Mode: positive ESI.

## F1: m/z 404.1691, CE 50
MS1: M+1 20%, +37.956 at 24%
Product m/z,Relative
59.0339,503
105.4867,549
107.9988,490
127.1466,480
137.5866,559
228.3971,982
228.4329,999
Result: Ion formula C17H27KN5O4+; adduct and structure open. Another ion of the same compound would help confirm this. Some main peaks are unassigned, so the spectrum may be mixed. Eluted at 460 s.

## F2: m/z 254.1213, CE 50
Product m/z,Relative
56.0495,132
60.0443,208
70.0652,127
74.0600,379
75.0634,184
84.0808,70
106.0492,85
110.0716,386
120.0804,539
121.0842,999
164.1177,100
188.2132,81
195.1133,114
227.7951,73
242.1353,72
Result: Ion formula C12H17N2O4+; adduct and structure open. The selected precursor is its M+1 isotope peak. Eluted at 462 s.

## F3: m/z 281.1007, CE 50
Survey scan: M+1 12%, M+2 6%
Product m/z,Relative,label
59.0731,71,
70.0649,999,C4H8N+
71.0684,301,
72.0808,256,C4H10N+
98.0602,82,C5H8NO+
136.0761,103,C8H10NO+
Result: Likely formula C13H14N4O2 ([M+Na]+, ion C13H14N4NaO2+). This scan alone may not settle the call. Eluted at 461 s.
Ranked candidates for C13H14N4O2 [M+Na]+: 0.34 1-[2-(dimethylamino)ethyl]chromeno[3,4-d]triazol-4-one, CN(C)CCn1nnc2c(=O)oc3ccccc3c21; 0.66 other

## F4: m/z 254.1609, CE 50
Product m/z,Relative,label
60.0445,139,C2H6NO+
70.0652,85,C4H8N+
72.0813,46,C4H10N+
95.0603,66,C5H7N2+
103.0538,42,C8H7+
104.0577,42,
110.0712,446,C5H8N3+
120.0806,553,C8H10N+
121.0841,999,
125.0705,49,C6H9N2O+
164.1185,75,C9H14N3+ loss of C2H6N2O2
167.0902,53,
195.1139,46,
209.1402,55,C10H17N4O+ loss of CH3NO
254.1637,49,C11H20N5O2+ (precursor)
Result: Ion formula probably C11H20N5O2+. This spectrum alone may not be enough to confirm it. The spectrum may be mixed. Eluted at 459 s.
Ranked candidates for C11H19N5O2 [M+H]+: 0.47 Verpacamide A, NC(N)=NCCCC1NC(=O)C2CCCN2C1=O; 0.53 other

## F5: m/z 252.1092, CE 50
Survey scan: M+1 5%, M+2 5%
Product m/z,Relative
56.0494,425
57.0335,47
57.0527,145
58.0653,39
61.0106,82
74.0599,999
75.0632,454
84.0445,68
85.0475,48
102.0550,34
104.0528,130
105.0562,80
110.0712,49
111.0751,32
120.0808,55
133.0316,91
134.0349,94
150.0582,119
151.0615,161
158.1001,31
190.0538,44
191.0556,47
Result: [M+H]+ of C9H18N2O4S; probably Thr-Met, CSCCC(NC(=O)C(N)C(C)O)C(=O)O or a near isomer. Likely class: Carboxylic acids and derivatives. The selected precursor is its M+1 isotope peak. Eluted at 461 s.

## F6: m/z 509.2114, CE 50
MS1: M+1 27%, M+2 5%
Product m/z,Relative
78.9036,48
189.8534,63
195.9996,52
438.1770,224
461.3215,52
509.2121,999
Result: Likely formula C20H34N6O7 ([M+K]+, ion C20H34KN6O7+). Likely class: Polypeptides. Another ion of the same compound would help confirm this. Eluted at 462 s.

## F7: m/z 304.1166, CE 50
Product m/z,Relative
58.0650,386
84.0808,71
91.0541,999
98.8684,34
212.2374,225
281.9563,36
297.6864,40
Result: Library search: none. No formula scored well. Small ions: 91.0541 C7H7+, 84.0808 C5H10N+, 58.0650 C3H8N+. Possible markers: 91.0541 (benzyl or tropylium). The spectrum may be mixed. Eluted at 459 s.

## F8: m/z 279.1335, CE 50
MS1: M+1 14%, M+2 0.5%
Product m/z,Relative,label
70.0650,999,C4H8N+
Result: [M+H]+ of C14H18N2O4; probably prolyltyrosine, O=C(O)C(Cc1ccc(O)cc1)NC(=O)C1CCCN1 or a near isomer. Likely class: Carboxylic acids and derivatives. Eluted at 462 s.
Ranked candidates for C14H18N2O4 [M+H]+: 0.79 prolyltyrosine, O=C(O)C(Cc1ccc(O)cc1)NC(=O)C1CCCN1; 0.21 other

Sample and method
MS platform: Thermo Orbitrap Exploris 240
Run type: pooled QC
Run details: material: Bacterial cells
Study: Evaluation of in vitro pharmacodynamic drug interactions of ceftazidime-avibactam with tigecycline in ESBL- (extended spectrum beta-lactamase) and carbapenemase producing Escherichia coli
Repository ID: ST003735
